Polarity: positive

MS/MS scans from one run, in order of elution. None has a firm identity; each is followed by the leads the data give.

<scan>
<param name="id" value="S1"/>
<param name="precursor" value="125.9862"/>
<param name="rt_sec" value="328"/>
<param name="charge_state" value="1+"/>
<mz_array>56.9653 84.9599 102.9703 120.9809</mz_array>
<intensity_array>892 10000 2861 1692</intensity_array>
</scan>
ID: Likely calcium adduct ion: CaC3H4NO2+. Confidence 0.65.

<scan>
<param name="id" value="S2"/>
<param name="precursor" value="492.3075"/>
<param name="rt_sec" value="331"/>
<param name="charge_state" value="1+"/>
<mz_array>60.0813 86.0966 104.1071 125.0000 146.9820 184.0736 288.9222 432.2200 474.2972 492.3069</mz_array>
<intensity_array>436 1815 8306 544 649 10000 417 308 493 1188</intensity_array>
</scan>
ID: Tentatively the lipid LPC 16:2 (C24H46NO7P, [M+H]+). Confidence 0.66.
Assigned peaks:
  60.0813: C3H10N+
  86.0966: C5H12N+
  104.1071: C5H14NO+
  125.0000: C2H6O4P+
  184.0736: C5H15NO4P+
  474.2972: C24H45NO6P+ loss of H2O
  492.3069: C24H47NO7P+ precursor

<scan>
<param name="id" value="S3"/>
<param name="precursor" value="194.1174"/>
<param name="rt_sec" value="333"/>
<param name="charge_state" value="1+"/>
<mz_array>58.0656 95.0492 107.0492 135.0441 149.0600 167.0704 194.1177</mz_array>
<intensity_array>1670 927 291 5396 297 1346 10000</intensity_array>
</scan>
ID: [M]+ of C11H16NO2; best candidate, uncertain: (4-carboxyphenyl)methyl-trimethylazanium, C[N+](C)(C)Cc1ccc(C(=O)O)cc1. Confidence 0.55.
Assigned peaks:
  58.0656: C3H8N+ loss of C8H8O2
  95.0492: C6H7O+ loss of C5H9NO
  107.0492: C7H7O+ loss of C4H9NO
  135.0441: C8H7O2+ loss of C3H9N
  149.0600: C9H9O2+ loss of C2H7N
  194.1177: C11H16NO2+ precursor
Structure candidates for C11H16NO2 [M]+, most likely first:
  (4-carboxyphenyl)methyl-trimethylazanium, C[N+](C)(C)Cc1ccc(C(=O)O)cc1 (0.55)
  (3-carboxyphenyl)methyl-trimethylazanium, C[N+](C)(C)Cc1cccc(C(=O)O)c1 (0.06)
  none of these (0.39)

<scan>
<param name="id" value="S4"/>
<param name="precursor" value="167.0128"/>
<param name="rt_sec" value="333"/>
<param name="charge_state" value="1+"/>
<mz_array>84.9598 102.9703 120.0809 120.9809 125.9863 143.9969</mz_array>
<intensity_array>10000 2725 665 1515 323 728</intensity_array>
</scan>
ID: Reads as inorganic or metal-containing ion. Confidence 0.80.

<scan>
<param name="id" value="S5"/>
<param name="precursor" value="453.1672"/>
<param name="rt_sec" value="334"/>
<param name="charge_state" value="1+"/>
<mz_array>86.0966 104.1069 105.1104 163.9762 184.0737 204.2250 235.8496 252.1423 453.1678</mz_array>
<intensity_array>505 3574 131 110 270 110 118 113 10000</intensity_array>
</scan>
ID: Small ions: 104.1069 C5H14NO+, 86.0966 C5H12N+. Possible markers: 104.1069 (choline). No confident formula. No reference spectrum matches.

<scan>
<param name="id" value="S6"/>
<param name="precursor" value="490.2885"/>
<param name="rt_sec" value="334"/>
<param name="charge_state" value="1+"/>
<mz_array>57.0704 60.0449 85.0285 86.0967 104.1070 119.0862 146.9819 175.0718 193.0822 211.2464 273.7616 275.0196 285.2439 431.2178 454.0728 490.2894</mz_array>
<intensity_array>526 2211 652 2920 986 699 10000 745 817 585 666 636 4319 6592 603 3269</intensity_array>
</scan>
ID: Tentatively the lipid LPC 14:0 (C22H46NO7P, [M+Na]+). Confidence 0.64.
Assigned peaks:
  57.0704: C4H9+
  60.0449: C2H6NO+
  85.0285: C4H5O2+
  86.0967: C5H12N+
  104.1070: C5H14NO+
  119.0862: C9H11+
  146.9819: C2H5NaO4P+
  285.2439: C17H33O3+
  431.2178: C19H37NaO7P+ loss of C3H9N
  490.2894: C22H46NNaO7P+ precursor

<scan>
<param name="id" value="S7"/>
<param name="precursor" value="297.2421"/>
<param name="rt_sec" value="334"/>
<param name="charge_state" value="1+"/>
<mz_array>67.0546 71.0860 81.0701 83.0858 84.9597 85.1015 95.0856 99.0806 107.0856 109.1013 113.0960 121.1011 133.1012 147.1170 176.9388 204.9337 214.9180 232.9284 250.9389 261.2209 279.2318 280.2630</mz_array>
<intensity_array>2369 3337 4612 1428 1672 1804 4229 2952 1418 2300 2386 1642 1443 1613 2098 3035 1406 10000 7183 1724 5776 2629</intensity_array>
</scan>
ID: The ion is C18H33O3+. Confidence 0.97.
Assigned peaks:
  67.0546: C5H7+
  71.0860: C5H11+
  81.0701: C6H9+
  83.0858: C6H11+
  85.1015: C6H13+
  95.0856: C7H11+
  99.0806: C6H11O+ loss of C12H22O2
  107.0856: C8H11+ loss of C10H22O3
  109.1013: C8H13+ loss of C10H20O3
  113.0960: C7H13O+ loss of C11H20O2
  121.1011: C9H13+ loss of C9H20O3
  133.1012: C10H13+ loss of C8H20O3
  147.1170: C11H15+ loss of C7H18O3
  261.2209: C18H29O+ loss of 2 H2O
  279.2318: C18H31O2+ loss of H2O

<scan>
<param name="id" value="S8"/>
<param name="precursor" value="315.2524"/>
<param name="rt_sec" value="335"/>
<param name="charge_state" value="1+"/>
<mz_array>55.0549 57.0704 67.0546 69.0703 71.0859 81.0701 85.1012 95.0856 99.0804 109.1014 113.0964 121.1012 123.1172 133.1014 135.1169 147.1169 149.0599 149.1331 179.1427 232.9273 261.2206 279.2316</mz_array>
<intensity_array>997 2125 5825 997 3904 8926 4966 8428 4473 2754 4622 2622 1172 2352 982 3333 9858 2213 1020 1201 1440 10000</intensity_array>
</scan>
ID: Likely formula C18H34O4 ([M+H]+, ion C18H35O4+). Class: Fatty Acyls. Confidence 0.90.
Assigned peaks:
  55.0549: C4H7+
  57.0704: C4H9+
  67.0546: C5H7+
  69.0703: C5H9+
  71.0859: C5H11+
  81.0701: C6H9+
  85.1012: C6H13+
  95.0856: C7H11+
  99.0804: C6H11O+
  109.1014: C8H13+
  113.0964: C7H13O+
  121.1012: C9H13+ loss of C9H22O4
  123.1172: C9H15+ loss of C9H20O4
  133.1014: C10H13+ loss of C8H22O4
  135.1169: C10H15+ loss of C8H20O4
  147.1169: C11H15+ loss of C7H20O4
  149.1331: C11H17+ loss of C7H18O4
  261.2206: C18H29O+ loss of 3 H2O
  279.2316: C18H31O2+ loss of 2 H2O

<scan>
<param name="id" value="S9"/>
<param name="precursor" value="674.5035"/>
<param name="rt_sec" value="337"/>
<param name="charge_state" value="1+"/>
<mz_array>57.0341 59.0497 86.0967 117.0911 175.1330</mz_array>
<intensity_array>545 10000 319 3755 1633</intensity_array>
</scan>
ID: [M+NH4]+ of C33H68O12, probably PPG (11), CC(O)COC(C)COC(C)COC(C)COC(C)COC(C)COC(C)COC(C)COC(C)COC(C)COC(C)CO. Class: Organooxygen compounds. Confidence 0.82.
Assigned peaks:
  57.0341: C3H5O+
  59.0497: C3H7O+
  117.0911: C6H13O2+
  175.1330: C9H19O3+
Structure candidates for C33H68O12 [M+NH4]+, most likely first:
  PPG (11), CC(O)COC(C)COC(C)COC(C)COC(C)COC(C)COC(C)COC(C)COC(C)COC(C)COC(C)CO (0.82)
  none of these (0.18)

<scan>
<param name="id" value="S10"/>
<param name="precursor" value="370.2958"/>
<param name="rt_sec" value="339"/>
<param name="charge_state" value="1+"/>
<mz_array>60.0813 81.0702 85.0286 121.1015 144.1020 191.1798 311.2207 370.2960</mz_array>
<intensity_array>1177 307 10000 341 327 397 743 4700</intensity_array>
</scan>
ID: Likely formula C21H40NO4 ([M]+, ion C21H40NO4+). Class: Fatty Acyls. Confidence 0.89.
Assigned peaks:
  60.0813: C3H10N+
  85.0286: C4H5O2+
  311.2207: C18H31O4+ loss of C3H9N
  370.2960: C21H40NO4+ precursor

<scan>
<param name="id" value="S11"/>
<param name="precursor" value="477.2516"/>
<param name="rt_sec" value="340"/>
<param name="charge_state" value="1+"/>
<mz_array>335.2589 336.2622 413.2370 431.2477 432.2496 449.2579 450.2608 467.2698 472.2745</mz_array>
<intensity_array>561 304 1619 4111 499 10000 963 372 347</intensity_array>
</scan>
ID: Losses from the precursor: CO to 449.2579, CH2O2 to 431.2477, CH2O2 + H2O to 413.2370. Ranked ion formulas (unconfirmed): C25H38N2O5P+ 0.68; C26H38ClN2O4+ 0.20. Top candidate: [M+H]+ of C25H37N2O5P. If C25H38N2O5P+: fragment formulas: 449.2579 C24H38N2O4P+, 431.2477 C24H36N2O3P+. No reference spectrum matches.

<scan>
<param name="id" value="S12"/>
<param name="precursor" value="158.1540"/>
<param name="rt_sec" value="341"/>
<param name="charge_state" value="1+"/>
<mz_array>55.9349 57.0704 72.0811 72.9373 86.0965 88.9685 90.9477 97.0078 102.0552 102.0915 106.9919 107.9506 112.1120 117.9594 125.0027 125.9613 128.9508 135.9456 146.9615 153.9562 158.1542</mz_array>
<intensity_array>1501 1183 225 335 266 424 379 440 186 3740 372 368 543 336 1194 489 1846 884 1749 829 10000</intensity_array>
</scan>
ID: Likely formula C9H19NO ([M+H]+, ion C9H20NO+).

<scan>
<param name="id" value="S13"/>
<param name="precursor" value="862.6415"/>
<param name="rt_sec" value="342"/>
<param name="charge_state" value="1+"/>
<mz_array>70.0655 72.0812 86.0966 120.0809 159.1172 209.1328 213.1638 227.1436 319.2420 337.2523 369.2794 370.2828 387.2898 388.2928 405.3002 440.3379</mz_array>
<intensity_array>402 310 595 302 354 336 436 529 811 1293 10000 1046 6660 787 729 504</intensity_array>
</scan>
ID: Tentative composition C50H88NO10+. Another ion of the same compound would help confirm this. Confidence 0.82.
Assigned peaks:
  70.0655: C4H8N+
  86.0966: C5H12N+
  213.1638: C16H21+
  227.1436: C16H19O+
  319.2420: C24H31+
  337.2523: C24H33O+
  369.2794: C25H37O2+
  387.2898: C25H39O3+
  405.3002: C25H41O4+
  440.3379: C25H46NO5+

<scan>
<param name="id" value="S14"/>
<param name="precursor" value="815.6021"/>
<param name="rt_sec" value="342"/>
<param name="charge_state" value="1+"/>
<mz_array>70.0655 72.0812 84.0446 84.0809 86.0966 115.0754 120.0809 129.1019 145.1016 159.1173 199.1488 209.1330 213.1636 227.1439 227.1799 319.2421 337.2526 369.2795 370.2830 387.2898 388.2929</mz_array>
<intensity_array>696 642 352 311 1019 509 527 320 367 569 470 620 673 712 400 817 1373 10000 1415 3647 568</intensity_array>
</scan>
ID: Small ions: 159.1173 C12H15+, 120.0809 C8H10N+, 115.0754 C6H11O2+, 86.0966 C5H12N+, 72.0812 C4H10N+, 70.0655 C4H8N+. No confident formula. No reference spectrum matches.

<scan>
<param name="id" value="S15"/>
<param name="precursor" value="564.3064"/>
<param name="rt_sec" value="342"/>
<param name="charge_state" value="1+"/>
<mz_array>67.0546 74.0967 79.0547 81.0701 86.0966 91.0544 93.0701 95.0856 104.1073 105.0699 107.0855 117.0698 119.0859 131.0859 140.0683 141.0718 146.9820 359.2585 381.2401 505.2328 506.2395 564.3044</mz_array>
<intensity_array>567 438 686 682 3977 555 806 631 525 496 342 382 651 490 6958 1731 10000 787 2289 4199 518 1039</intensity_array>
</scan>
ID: Likely the lipid LPC 20:5 (C28H48NO7P, [M+Na]+). Confidence 0.79.
Assigned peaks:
  67.0546: C5H7+
  74.0967: C4H12N+
  79.0547: C6H7+
  81.0701: C6H9+
  86.0966: C5H12N+
  91.0544: C7H7+
  93.0701: C7H9+
  95.0856: C7H11+
  104.1073: C5H14NO+
  105.0699: C8H9+
  119.0859: C9H11+
  131.0859: C10H11+
  140.0683: C5H11NNaO2+
  146.9820: C2H5NaO4P+
  359.2585: C23H35O3+
  505.2328: C25H39NaO7P+ loss of C3H9N
  564.3044: C28H48NNaO7P+ precursor

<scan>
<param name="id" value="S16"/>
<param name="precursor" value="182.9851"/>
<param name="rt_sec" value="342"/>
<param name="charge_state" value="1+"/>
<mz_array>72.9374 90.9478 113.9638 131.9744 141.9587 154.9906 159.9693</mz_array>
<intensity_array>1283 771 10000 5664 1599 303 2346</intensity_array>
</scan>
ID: Reads as inorganic or metal-containing ion. Confidence 0.80.

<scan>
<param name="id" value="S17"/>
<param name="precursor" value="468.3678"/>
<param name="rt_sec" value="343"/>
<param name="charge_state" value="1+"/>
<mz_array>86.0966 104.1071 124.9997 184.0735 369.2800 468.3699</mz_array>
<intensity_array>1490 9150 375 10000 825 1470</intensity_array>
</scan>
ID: Small ions: 104.1071 C5H14NO+, 86.0966 C5H12N+. Possible markers: 104.1071 (choline). No confident formula. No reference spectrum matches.

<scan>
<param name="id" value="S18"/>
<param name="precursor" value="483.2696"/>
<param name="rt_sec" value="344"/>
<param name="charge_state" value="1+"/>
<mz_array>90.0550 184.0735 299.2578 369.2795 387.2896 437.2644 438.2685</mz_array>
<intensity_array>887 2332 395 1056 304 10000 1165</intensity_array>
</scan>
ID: Losses from the precursor: CH2O2 to 437.2644. Small ions: 90.0550 C3H8NO2+. No confident formula. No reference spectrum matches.

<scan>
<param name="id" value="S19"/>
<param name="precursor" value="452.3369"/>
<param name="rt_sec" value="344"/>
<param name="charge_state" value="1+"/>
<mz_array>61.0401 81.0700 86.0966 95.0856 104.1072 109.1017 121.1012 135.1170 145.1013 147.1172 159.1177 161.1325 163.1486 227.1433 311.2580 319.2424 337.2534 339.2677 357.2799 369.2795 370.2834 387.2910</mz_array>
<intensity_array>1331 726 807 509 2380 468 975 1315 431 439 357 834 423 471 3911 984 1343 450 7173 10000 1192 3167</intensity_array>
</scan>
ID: Tentative composition C26H46NO5+. Class: Steroids and steroid derivatives. Confidence 0.69.
Assigned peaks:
  81.0700: C6H9+
  95.0856: C7H11+
  109.1017: C8H13+
  121.1012: C9H13+
  135.1170: C10H15+
  145.1013: C11H13+
  147.1172: C11H15+
  161.1325: C12H17+
  163.1486: C12H19+
  227.1433: C16H19O+
  311.2580: C19H35O3+ loss of C7H11NO2
  319.2424: C24H31+ loss of C2H15NO5
  337.2534: C24H33O+ loss of C2H13NO4
  339.2677: C24H35O+ loss of C2H11NO4
  357.2799: C24H37O2+ loss of C2H9NO3
  369.2795: C25H37O2+ loss of CH9NO3
  387.2910: C25H39O3+ loss of CH7NO2

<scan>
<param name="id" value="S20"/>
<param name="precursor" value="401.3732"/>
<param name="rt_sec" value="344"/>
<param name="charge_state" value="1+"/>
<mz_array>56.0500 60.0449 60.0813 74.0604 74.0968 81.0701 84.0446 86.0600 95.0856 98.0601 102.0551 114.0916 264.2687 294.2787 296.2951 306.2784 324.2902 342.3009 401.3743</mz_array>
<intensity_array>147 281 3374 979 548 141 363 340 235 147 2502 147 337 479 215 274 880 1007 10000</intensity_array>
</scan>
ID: Tentative composition C23H49N2O3+. A better scan would help confirm this. Confidence 0.72.
Assigned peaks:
  56.0500: C3H6N+
  60.0449: C2H6NO+
  60.0813: C3H10N+
  74.0604: C3H8NO+
  74.0968: C4H12N+
  81.0701: C6H9+
  84.0446: C4H6NO+
  86.0600: C4H8NO+
  95.0856: C7H11+
  98.0601: C5H8NO+
  102.0551: C4H8NO2+
  114.0916: C6H12NO+
  296.2951: C19H38NO+ loss of C4H11NO2
  306.2784: C20H36NO+ loss of C3H13NO2
  324.2902: C20H38NO2+ loss of C3H11NO
  342.3009: C20H40NO3+ loss of C3H9N
  401.3743: C23H49N2O3+ precursor

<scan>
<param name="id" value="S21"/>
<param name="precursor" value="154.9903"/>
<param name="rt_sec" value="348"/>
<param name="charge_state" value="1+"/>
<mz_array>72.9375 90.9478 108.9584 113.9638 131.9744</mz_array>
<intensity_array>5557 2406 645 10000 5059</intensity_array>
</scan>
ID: Reads as inorganic or metal-containing ion. Confidence 0.80.

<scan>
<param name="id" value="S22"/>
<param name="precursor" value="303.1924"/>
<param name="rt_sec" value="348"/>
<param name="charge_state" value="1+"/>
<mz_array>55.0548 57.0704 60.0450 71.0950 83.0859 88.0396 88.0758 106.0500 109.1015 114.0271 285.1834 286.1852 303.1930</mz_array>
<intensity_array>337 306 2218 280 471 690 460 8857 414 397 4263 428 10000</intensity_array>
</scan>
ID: Tentative composition C17H28NaO3+. A better scan would help confirm this.
